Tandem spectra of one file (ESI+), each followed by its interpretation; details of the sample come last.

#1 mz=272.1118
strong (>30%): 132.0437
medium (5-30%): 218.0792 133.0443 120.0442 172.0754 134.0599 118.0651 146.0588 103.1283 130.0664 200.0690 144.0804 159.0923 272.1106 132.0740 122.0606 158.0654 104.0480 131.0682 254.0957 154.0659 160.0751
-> Tentatively O=C(O)c1ccccc1NCC(O)C(O)C(O)CO or a related isomer (C12H17NO6, [M+H]+). RT = 2.5 min.
Peak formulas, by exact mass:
118.0651 = C8H8N+
120.0442 = C7H6NO+
122.0606 = C7H8NO+
132.0437 = C8H6NO+
134.0599 = C8H8NO+
144.0804 = C10H10N+
146.0588 = C9H8NO+
160.0751 = C10H10NO+
172.0754 = C11H10NO+
200.0690 = C12H10NO2+ (H8O4 lost)
218.0792 = C12H12NO3+ (3 H2O lost)
272.1106 = precursor
Structure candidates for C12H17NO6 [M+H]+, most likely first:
O=C(O)c1ccccc1NCC(O)C(O)C(O)CO (40%)
not listed (60%)

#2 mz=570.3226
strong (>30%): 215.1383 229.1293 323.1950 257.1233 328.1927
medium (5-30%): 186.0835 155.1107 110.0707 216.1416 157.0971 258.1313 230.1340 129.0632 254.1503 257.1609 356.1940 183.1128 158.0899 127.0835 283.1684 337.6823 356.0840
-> Tentative composition C25H44N7O8+. A better scan would help confirm this. RT = 2.7 min.
Peak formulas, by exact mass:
110.0707 = C5H8N3+
157.0971 = C7H13N2O2+
183.1128 = C9H15N2O2+
215.1383 = C10H19N2O3+
229.1293 = C9H17N4O3+
257.1609 = C11H21N4O3+
283.1684 = C19H23O2+
323.1950 = C17H27N2O4+
328.1927 = C9H26N7O6+
356.0840 = C12H14N5O8+
356.1940 = C17H28N2O6+•

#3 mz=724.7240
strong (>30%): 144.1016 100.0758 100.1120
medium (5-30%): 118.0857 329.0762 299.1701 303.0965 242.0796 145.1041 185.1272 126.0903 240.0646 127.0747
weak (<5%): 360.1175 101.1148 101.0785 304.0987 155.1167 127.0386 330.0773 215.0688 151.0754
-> Fragments with one fitting formula: 118.0857 C5H12NO2+, 100.1120 C6H14N+, 100.0758 C5H10NO+. Formula: undetermined. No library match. RT = 2.8 min

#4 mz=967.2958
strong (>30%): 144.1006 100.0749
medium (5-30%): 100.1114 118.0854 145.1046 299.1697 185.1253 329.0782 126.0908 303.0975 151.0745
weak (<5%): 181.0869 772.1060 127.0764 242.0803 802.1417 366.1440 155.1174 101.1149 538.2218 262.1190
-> Fragments with one fitting formula: 118.0854 C5H12NO2+, 100.1114 C6H14N+. Formula: undetermined. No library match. RT = 2.8 min

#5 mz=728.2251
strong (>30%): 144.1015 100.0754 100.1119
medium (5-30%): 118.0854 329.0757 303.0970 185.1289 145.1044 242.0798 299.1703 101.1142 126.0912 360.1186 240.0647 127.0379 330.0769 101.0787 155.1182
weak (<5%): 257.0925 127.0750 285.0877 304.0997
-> Fragments with one fitting formula: 155.1182 C8H15N2O+, 126.0912 C7H12NO+, 118.0854 C5H12NO2+, 100.1119 C6H14N+. Formula: undetermined. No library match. RT = 2.8 min

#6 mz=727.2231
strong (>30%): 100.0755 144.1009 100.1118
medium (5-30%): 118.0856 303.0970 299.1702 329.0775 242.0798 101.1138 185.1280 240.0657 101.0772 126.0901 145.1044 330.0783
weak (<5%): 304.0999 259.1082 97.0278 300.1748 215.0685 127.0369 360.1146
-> Fragments with one fitting formula: 118.0856 C5H12NO2+, 100.1118 C6H14N+. Formula: undetermined. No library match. RT = 2.9 min

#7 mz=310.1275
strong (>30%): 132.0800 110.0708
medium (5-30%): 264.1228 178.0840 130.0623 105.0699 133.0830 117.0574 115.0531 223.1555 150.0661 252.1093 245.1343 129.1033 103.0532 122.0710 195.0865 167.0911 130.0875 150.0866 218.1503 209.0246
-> Ion C15H20NO6+, likely [M+H]+ of C15H19NO6; structure open. Likely class: Carboxylic acids and derivatives. A better scan would help confirm this. RT = 2.9 min.
Peak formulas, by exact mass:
103.0532 = C8H7+
105.0699 = C8H9+
115.0531 = C9H7+
117.0574 = C8H7N+•
132.0800 = C9H10N+
167.0911 = C6H15O5+
195.0865 = C7H15O6+
264.1228 = C14H18NO4+ (CH2O2 lost)

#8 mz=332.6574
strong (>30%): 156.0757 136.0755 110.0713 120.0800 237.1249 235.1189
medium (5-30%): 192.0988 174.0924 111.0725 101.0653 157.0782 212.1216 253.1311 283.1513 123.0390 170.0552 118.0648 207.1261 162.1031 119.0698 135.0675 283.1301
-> Fragments with one fitting formula: 120.0800 C8H10N+, 119.0698 C5H11O3+, 118.0648 C8H8N+. Often a marker: 120.0800 (phenylalanine immonium); isomers are possible. Formula: undetermined. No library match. RT = 3.1 min

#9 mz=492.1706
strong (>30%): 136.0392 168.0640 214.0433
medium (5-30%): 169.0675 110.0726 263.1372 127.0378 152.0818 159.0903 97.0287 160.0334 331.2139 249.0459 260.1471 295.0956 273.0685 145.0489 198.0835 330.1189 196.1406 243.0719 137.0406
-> Tentatively COC(=O)C1(O)CC(OC(C)=O)C(NC(C)=O)C(C(OC(C)=O)C(COC(C)=O)OC(C)=O)O1 (C20H29NO13, [M+H]+). RT = 3.2 min.
Peak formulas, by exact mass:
97.0287 = C5H5O2+
127.0378 = C6H7O3+
136.0392 = C7H6NO2+
145.0489 = C6H9O4+
152.0818 = C9H12O2+•
168.0640 = C8H10NO3+
243.0719 = C10H13NO6+•
249.0459 = C5H13O11+
260.1471 = C12H22NO5+
295.0956 = C18H15O4+
330.1189 = C14H20NO8+
Structure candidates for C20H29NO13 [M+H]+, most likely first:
COC(=O)C1(O)CC(OC(C)=O)C(NC(C)=O)C(C(OC(C)=O)C(COC(C)=O)OC(C)=O)O1 (51%)
COC(=O)Cc1cccc(=O)n1C1OC(CO)C(O)C(OC2OC(CO)C(O)C(O)C2O)C1O (in silico) (3%)
not listed (46%)

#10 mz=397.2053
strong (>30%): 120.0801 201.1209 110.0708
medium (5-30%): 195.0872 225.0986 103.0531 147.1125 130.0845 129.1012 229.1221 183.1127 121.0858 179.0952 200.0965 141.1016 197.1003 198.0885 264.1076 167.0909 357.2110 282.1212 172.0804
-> Fragments with one fitting formula: 120.0801 C8H10N+, 103.0531 C8H7+. Often a marker: 120.0801 (phenylalanine immonium); isomers are possible. Formula: undetermined. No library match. RT = 3.2 min

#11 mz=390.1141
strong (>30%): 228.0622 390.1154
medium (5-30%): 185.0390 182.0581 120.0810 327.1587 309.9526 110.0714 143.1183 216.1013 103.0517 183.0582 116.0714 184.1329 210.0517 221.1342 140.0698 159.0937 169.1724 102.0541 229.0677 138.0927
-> Precursor loses C6H10O5 to 228.0622, C6H12O6 to 210.0517. Fragments with one fitting formula: 143.1183 C7H15N2O+, 120.0810 C8H10N+, 102.0541 C4H8NO2+. Often a marker: 120.0810 (phenylalanine immonium); isomers are possible. Formula: undetermined. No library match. RT = 3.2 min

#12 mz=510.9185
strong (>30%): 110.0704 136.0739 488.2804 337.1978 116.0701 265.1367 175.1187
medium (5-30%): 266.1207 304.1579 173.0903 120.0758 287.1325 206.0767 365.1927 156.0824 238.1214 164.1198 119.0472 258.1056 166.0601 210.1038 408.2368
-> Fragments with one fitting formula: 116.0701 C5H10NO2+, 110.0704 C5H8N3+. Often a marker: 110.0704 (histidine immonium); isomers are possible. Formula: undetermined. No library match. RT = 3.3 min

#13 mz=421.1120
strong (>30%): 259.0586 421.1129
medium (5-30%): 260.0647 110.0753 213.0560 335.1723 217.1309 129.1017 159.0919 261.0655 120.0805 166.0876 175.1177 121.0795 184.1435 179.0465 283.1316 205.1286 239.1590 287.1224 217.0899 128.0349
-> Precursor loses C6H10O5 to 259.0586. Fragments with one fitting formula: 120.0805 C8H10N+. Formula: undetermined. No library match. RT = 3.4 min

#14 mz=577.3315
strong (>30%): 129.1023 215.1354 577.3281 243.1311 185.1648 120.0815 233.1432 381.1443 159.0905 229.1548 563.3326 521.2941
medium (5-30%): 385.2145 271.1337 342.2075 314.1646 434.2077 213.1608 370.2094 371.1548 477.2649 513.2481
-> Fragments with one fitting formula: 159.0905 C10H11N2+, 129.1023 C6H13N2O+. Often a marker: 159.0905 (tryptophan immonium); isomers are possible. Formula: undetermined. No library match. RT = 3.7 min

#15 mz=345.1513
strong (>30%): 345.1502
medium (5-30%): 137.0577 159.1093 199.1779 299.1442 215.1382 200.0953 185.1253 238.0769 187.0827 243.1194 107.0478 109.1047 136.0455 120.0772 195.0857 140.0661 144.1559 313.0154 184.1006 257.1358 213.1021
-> Tentative composition C14H26NaO8+. The call may need more than this one scan. RT = 3.8 min

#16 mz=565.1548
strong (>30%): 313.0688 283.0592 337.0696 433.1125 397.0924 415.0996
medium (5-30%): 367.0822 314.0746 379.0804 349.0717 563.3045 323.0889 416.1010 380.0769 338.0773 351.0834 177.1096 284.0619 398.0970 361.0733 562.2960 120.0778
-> Tentatively O=c1cc(-c2ccc(O)cc2)oc2c(C3OC(CO)C(O)C(O)C3OC3OC(CO)C(O)C3O)c(O)cc(O)c12 or a related isomer (C26H28O14, [M+H]+). A better scan would help confirm this. RT = 3.9 min.
Peak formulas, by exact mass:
283.0592 = C16H11O5+
313.0688 = C17H13O6+
323.0889 = C19H15O5+
337.0696 = C19H13O6+
338.0773 = C19H14O6+•
351.0834 = C20H15O6+
361.0733 = C14H17O11+
367.0822 = C20H15O7+
397.0924 = C21H17O8+
415.0996 = C21H19O9+
433.1125 = C21H21O10+
Structure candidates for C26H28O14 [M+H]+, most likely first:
Isovitexin 2''-O-arabinoside, O=c1cc(-c2ccc(O)cc2)oc2cc(O)c(C3OC(CO)C(O)C(O)C3OC3OCC(O)C(O)C3O)c(O)c12 (9%)
O=c1cc(-c2ccc(O)cc2)oc2c(C3OC(CO)C(O)C(O)C3OC3OCC(O)C(O)C3O)c(O)cc(O)c12 (5%)
O=c1cc(-c2ccc(O)cc2)oc2c(C3OC(CO)C(O)C(O)C3OC3OC(CO)C(O)C3O)c(O)cc(O)c12 (4%)
not listed (82%)

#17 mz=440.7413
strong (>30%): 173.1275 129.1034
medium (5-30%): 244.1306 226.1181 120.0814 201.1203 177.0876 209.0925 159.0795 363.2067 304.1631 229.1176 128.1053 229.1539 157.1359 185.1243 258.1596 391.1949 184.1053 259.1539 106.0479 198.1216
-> Fragments with one fitting formula: 120.0814 C8H10N+. Often a marker: 120.0814 (phenylalanine immonium); isomers are possible. Formula: undetermined. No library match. RT = 4.0 min

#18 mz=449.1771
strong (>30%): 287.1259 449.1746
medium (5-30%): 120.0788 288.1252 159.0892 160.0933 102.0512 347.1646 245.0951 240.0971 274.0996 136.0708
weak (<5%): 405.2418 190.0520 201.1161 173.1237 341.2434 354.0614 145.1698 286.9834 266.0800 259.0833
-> Tentative composition C21H30NaO9+. RT = 4.0 min.
Peak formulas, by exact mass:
245.0951 = C18H13O+
449.1746 = precursor

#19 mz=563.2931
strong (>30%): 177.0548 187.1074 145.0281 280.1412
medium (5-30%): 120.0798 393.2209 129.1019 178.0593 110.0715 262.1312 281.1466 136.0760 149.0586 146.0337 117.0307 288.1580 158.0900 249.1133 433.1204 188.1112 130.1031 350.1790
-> Fragments with one fitting formula: 136.0760 C8H10NO+, 120.0798 C8H10N+. Often a marker: 120.0798 (phenylalanine immonium); isomers are possible. Formula: undetermined. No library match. RT = 4.0 min

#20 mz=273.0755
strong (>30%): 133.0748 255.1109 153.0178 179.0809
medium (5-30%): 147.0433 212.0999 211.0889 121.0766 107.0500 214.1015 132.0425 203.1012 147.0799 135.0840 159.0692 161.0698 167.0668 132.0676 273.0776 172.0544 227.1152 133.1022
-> Tentative composition C15H13O5+. Some main peaks are unassigned, so the spectrum may be mixed. RT = 4.3 min

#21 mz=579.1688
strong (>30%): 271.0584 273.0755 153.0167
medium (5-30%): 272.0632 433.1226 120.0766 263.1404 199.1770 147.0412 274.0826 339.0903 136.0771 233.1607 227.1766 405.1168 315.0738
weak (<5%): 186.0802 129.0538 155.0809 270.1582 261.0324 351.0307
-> Formula: undetermined. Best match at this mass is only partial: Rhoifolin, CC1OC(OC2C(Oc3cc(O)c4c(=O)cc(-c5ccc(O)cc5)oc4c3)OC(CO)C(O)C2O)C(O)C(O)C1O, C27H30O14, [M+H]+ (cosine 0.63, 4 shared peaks). RT = 4.4 min

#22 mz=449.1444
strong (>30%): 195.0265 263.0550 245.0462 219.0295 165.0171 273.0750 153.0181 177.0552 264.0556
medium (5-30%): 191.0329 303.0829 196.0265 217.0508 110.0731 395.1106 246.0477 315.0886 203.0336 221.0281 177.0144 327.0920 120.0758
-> Tentative composition C22H25O10+. RT = 4.5 min

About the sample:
Organisms in the study include: Homo sapiens, Rattus norvegicus
Acquired on: maXis
Preparation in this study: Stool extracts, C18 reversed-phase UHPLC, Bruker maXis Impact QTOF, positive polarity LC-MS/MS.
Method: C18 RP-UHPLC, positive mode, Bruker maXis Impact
Material: stool
Dataset: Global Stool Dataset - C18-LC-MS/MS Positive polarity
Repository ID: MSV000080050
